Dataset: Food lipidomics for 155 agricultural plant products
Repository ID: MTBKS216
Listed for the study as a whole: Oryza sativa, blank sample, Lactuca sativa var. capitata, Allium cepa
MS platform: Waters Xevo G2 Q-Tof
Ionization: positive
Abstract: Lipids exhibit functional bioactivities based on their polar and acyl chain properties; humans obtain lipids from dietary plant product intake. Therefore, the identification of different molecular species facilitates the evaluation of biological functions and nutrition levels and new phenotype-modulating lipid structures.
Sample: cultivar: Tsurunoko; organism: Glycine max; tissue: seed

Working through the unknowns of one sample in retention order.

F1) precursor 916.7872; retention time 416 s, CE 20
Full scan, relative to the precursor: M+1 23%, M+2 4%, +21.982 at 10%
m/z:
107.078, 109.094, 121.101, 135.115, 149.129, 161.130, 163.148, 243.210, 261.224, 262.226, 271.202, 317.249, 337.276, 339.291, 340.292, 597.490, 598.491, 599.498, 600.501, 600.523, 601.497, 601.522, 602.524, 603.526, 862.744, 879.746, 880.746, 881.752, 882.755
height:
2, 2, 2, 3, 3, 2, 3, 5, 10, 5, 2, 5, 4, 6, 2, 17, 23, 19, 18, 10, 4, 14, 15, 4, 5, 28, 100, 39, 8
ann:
-, -, -, -, -, -, -, C18H27+, -, -, -, C21H33O2+, -, C21H39O3+, -, -, C39H66O4+•, -, C38H66NO4+, C35H70NO6+, -, C39H69O4+, C39H70O4+•, -, -, -, C57H100O6+•, -, -
-> Likely formula C57H102O7 ([M+NH4]+, ion C57H106NO7+). Likely class: Glycerolipids. A better scan would help confirm this. (p = 0.92)

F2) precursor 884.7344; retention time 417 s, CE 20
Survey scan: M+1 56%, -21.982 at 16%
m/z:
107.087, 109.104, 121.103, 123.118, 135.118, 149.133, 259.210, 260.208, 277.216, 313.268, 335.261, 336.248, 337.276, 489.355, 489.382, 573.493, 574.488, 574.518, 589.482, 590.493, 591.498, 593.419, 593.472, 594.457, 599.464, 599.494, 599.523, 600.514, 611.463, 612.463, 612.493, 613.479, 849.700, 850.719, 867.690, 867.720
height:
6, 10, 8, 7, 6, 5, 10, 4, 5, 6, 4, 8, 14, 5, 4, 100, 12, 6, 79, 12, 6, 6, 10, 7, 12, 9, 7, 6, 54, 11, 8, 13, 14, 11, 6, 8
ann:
-, -, -, -, -, C11H17+, -, -, C18H29O2+, -, -, -, -, C30H49O5+, -, -, -, C37H68NO3+, C37H65O5+, C37H66O5+•, -, -, -, -, C38H63O5+, -, C36H71O6+, -, C39H63O5+, C38H62NO5+, -, C39H65O5+, C55H93O6+ loss of H2O + NH3, -, -, -
-> Ion formula probably C55H98NO7+. Likely class: Glycerolipids. (p = 0.77)

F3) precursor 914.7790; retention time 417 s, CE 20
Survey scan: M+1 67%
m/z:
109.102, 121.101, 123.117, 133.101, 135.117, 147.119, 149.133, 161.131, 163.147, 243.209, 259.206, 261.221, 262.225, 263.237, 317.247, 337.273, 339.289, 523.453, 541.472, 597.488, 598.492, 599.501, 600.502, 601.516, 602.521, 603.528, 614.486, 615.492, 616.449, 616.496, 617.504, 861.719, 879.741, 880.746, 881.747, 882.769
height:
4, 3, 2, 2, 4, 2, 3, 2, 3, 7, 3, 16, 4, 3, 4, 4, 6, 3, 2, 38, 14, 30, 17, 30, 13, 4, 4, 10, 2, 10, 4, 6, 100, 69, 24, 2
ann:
-, -, -, -, C10H15+, -, -, -, -, C18H27+, -, C18H29O+, -, -, C21H33O2+, -, C21H39O3+, -, -, C39H65O4+, -, C39H67O4+, C38H66NO4+, C39H69O4+, -, -, -, -, -, C38H66NO5+, -, -, C57H99O6+ loss of H2O + NH3, C57H100O6+•, -, -
-> Composition C57H104NO7+; not identified further. Likely class: Glycerolipids. A better scan would help confirm this. (p = 0.97)

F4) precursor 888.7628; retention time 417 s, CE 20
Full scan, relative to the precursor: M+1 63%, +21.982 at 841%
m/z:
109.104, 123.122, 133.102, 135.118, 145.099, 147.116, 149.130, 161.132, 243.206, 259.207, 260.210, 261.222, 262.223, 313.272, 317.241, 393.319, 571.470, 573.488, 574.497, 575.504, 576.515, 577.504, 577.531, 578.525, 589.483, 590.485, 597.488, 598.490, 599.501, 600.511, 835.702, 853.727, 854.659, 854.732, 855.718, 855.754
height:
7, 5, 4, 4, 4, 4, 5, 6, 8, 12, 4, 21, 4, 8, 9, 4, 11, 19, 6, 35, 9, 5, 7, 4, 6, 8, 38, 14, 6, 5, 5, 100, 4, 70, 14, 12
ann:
-, -, C10H13+, C10H15+, -, C11H15+, -, C12H17+, -, C18H27O+, -, C18H29O+, -, C19H37O3+, -, C21H45O6+, C37H63O4+, C37H65O4+, -, C37H67O4+, -, C33H69O7+, -, -, C37H65O5+, -, -, -, C39H67O4+, -, -, C55H97O6+ loss of H2O + NH3, -, C55H98O6+•, -, -
-> Likely formula C55H98O7 ([M+NH4]+, ion C55H102NO7+). Likely class: Glycerolipids. A better scan would help confirm this. (p = 0.79)

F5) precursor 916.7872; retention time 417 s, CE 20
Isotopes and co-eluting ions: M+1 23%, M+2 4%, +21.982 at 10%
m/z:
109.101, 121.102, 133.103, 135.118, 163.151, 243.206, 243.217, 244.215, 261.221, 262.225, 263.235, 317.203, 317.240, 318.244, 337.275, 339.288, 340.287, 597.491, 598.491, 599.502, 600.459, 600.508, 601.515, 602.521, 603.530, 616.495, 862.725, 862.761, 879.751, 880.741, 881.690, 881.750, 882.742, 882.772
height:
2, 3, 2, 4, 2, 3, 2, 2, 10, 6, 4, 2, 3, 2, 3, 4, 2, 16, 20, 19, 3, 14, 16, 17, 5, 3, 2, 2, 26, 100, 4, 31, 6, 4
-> Composition C57H106NO7+; not identified further. A better scan would help confirm this. Much of the strong signal is not assigned to this ion.

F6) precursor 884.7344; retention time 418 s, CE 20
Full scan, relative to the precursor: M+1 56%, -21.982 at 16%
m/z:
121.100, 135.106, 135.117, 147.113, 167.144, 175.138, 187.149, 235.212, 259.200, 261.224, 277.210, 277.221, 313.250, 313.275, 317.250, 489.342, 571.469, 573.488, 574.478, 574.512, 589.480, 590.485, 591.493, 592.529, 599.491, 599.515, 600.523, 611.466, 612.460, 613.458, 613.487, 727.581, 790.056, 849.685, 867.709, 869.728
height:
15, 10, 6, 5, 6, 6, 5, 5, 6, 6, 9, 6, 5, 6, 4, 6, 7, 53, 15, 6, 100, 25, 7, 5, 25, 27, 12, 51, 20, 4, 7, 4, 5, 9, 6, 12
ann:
C9H13+, -, C10H15+, -, C11H19O+, -, C14H19+, -, -, -, -, -, -, C19H37O3+, C21H33O2+, -, C37H63O4+, C37H65O4+, -, -, C37H65O5+, -, -, C37H70NO4+, -, -, C35H70NO6+, C39H63O5+, C38H62NO5+, -, C39H65O5+, -, -, -, C55H95O7+ loss of NH3, -
-> Ion formula probably C55H98NO7+. (p = 0.61)

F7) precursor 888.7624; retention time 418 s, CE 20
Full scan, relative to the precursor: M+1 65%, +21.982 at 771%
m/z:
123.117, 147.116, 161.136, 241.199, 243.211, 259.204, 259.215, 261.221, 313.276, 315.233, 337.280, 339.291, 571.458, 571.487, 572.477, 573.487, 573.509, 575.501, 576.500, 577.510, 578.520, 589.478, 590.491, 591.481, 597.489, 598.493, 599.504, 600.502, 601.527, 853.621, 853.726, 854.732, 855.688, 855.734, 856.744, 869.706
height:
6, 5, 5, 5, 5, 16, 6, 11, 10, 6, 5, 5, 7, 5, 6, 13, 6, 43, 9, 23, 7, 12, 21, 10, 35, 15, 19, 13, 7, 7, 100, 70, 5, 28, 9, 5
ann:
C9H15+, C11H15+, -, -, C18H27+, C18H27O+, -, C18H29O+, -, C21H31O2+, -, C21H39O3+, C33H63O7+, -, -, C37H65O4+, C34H69O6+, C37H67O4+, C36H66NO4+, C36H67NO4+•, -, C37H65O5+, C37H66O5+•, -, -, -, C39H67O4+, C38H66NO4+, -, -, C55H97O6+ loss of H2O + NH3, C55H98O6+•, -, -, C54H98NO6+ loss of CH4O, -
-> Ion formula probably C55H102NO7+. Likely class: Glycerolipids. (p = 0.76)

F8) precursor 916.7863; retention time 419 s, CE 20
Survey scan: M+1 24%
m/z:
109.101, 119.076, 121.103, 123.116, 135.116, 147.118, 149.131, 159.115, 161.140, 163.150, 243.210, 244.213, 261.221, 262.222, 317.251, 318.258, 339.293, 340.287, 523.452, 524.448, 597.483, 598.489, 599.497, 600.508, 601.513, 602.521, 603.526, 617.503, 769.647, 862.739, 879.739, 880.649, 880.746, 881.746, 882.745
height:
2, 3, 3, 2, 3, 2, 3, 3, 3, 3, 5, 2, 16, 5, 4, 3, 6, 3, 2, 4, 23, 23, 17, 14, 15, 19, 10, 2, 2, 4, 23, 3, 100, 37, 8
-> Composition C57H106NO7+; not identified further. A better scan would help confirm this.

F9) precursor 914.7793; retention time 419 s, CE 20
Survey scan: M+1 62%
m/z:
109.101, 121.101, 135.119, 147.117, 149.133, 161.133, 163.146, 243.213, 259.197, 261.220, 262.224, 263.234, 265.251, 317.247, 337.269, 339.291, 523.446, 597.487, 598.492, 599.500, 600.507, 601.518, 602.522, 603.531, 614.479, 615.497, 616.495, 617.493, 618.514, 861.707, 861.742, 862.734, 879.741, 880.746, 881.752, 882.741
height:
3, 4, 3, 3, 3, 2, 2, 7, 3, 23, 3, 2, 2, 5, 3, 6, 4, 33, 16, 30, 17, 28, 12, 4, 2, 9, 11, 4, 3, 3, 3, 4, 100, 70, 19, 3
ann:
-, C9H13+, -, -, -, -, -, -, -, C18H29O+, -, -, -, C21H33O2+, -, C21H39O3+, -, C39H65O4+, -, C39H67O4+, C39H68O4+•, C39H69O4+, -, C39H71O4+, -, C39H67O5+, C38H66NO5+, -, -, -, -, C56H96NO5+ loss of CH8O2, C57H99O6+ loss of H2O + NH3, C57H100O6+•, -, -
-> Ion formula probably C57H104NO7+.

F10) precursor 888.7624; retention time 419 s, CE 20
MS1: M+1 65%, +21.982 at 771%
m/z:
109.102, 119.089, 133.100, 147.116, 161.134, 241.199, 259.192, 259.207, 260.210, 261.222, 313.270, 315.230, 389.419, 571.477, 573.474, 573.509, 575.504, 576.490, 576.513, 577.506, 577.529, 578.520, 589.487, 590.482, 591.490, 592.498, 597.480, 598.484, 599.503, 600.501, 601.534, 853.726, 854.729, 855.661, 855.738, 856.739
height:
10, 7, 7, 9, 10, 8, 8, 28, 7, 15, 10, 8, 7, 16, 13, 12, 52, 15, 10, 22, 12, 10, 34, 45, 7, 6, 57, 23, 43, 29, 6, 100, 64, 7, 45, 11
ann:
C8H13+, -, C10H13+, C11H15+, C12H17+, -, C14H27O4+, C18H27O+, -, C18H29O+, -, C21H31O2+, -, -, C33H65O7+, C34H69O6+, C37H67O4+, -, C37H68O4+•, C33H69O7+, -, -, -, C36H64NO5+, -, C36H66NO5+, -, -, C39H67O4+, C38H66NO4+, -, C55H97O6+ loss of H2O + NH3, C54H96NO6+ loss of CH6O, -, -, -
-> Ion formula probably C55H102NO7+. (p = 0.76)

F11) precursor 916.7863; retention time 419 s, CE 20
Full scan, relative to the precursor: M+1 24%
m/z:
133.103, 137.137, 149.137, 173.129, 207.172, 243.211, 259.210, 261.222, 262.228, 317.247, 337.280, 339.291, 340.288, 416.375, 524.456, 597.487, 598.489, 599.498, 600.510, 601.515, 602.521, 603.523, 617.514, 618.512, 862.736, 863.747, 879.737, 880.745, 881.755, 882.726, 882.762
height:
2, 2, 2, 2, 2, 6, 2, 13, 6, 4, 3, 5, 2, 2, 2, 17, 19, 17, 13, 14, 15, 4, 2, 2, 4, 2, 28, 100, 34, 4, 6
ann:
-, -, -, -, -, C18H27+, -, C18H29O+, -, -, -, C21H39O3+, -, -, -, -, -, -, C39H68O4+•, C39H69O4+, -, -, -, -, -, -, -, C57H100O6+•, C57H101O6+ loss of H2O + NH3, -, -
-> Likely formula C57H102O7 ([M+NH4]+, ion C57H106NO7+). Likely class: Glycerolipids. A better scan would help confirm this. (p = 0.92)

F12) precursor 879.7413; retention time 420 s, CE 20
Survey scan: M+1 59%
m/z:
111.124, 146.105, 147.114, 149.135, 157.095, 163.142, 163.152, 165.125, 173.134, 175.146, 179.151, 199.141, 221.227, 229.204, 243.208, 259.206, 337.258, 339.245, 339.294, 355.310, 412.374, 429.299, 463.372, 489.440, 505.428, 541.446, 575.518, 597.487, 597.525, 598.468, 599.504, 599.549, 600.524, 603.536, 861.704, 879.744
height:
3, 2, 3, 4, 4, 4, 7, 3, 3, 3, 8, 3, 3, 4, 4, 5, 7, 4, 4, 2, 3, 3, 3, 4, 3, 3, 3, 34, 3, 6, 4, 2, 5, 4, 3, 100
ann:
-, -, -, -, -, -, -, -, -, -, -, -, C16H29+, -, -, C18H27O+, C17H37O6+, -, -, -, -, C27H41O4+, -, -, C32H57O4+, C32H61O6+, C41H67O+, C39H65O4+, C40H69O3+, -, C39H67O4+, -, C43H68O+•, C39H71O4+, -, precursor
-> Likely formula C57H98O6 ([M+H]+, ion C57H99O6+). Likely class: Glycerolipids. (p = 0.89)

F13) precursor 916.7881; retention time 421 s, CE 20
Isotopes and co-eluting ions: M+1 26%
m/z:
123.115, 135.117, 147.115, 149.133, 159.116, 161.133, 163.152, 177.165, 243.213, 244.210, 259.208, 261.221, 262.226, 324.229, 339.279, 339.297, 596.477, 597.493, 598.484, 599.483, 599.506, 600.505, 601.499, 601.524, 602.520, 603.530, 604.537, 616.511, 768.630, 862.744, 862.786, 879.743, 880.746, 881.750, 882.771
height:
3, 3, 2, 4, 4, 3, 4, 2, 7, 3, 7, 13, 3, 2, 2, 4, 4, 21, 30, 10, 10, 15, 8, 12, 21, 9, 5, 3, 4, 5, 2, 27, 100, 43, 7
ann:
-, -, -, -, -, -, -, -, -, -, -, C18H29O+, -, -, -, -, -, -, -, -, C39H67O4+, -, -, -, -, -, -, -, -, C53H100NO7+ loss of C4H6, -, -, C57H100O6+•, -, -
-> Composition C57H106NO7+; not identified further. Likely class: Glycerolipids. A better scan would help confirm this. (p = 0.98)

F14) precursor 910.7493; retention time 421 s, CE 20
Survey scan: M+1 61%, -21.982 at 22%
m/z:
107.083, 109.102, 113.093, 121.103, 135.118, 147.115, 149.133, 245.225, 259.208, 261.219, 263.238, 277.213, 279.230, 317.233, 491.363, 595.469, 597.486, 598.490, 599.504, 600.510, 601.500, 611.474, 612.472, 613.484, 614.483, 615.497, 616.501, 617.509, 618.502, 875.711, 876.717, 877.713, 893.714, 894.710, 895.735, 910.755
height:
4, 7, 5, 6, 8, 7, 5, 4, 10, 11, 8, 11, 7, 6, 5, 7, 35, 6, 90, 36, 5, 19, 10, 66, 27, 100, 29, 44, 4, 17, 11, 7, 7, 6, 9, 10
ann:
-, C8H13+, -, -, C10H15+, -, C11H17+, -, -, -, C18H31O+, -, C18H31O2+, C17H33O5+, -, C39H63O4+, C39H65O4+, -, C39H67O4+, -, C35H69O7+, C35H65NO7+•, -, C39H65O5+, -, C39H67O5+, -, -, -, C57H95O6+ loss of H2O + NH3, C57H96O6+•, -, -, -, -, precursor
-> Ion formula probably C57H100NO7+.

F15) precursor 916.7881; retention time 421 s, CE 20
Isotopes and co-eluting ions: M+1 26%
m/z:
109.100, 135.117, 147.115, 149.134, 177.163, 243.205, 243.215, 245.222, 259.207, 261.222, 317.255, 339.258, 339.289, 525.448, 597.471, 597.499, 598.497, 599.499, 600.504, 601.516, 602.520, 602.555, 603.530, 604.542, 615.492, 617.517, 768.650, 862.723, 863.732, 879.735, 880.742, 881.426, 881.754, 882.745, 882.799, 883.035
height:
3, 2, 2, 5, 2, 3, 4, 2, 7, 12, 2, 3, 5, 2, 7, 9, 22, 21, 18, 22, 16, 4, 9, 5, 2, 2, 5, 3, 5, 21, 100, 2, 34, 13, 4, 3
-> Composition C57H106NO7+; not identified further. A better scan would help confirm this.
